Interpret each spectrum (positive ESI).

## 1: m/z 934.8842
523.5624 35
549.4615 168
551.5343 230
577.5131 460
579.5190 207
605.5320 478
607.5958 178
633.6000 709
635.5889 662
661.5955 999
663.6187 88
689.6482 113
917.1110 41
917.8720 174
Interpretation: The ion is C59H116NO6+. Retention 29.6 min.

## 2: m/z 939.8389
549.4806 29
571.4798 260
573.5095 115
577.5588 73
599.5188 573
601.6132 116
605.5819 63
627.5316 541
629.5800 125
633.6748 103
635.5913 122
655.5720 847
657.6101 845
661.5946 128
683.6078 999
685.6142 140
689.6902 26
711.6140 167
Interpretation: Tentative composition C59H112NaO6+. This scan alone may not settle the call. Retention 29.6 min.

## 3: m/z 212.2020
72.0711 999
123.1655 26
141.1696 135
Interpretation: Tentative composition C13H26NO+. Some main peaks are unassigned, so the spectrum may be mixed. Retention 29.6 min.

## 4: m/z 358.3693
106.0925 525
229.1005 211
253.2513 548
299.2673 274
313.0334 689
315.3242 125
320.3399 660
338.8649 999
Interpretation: Tentative composition C22H48NO2+. Some main peaks are unassigned, so the spectrum may be mixed. Retention 29.6 min.

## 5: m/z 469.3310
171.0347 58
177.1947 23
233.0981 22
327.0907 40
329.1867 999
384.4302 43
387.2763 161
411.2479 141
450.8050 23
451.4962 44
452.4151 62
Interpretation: Tentative composition C28H46NaO4+. This scan alone may not settle the call. Some main peaks are unassigned, so the spectrum may be mixed. Retention 29.6 min.

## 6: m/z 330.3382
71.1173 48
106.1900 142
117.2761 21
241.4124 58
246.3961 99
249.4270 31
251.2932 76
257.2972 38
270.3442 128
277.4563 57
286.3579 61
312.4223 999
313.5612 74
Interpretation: The ion is C20H44NO2+. Some main peaks are unassigned, so the spectrum may be mixed. Retention 29.6 min.

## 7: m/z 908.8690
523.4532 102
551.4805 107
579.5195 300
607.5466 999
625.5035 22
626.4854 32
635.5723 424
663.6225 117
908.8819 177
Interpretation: The ion is C57H114NO6+. This scan alone may not settle the call. Some main peaks are unassigned, so the spectrum may be mixed. Retention 29.7 min.

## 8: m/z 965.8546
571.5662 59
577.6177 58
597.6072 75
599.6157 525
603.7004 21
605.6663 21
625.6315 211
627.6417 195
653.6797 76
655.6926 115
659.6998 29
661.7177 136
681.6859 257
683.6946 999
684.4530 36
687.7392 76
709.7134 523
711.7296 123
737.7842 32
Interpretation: Tentative composition C61H114NaO6+. Retention 29.6 min.
Peaks: 687.7392 C48H95O+ | 683.6946 C44H91O4+ | 599.6157 C42H79O+

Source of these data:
Organism or sample type: Homo sapiens
MS platform: LTQ Orbitrap Velos
Time: 48 h
Strain: HEK293T
Material: cells
Treatment: viral protein NSP6 plasmid
Title: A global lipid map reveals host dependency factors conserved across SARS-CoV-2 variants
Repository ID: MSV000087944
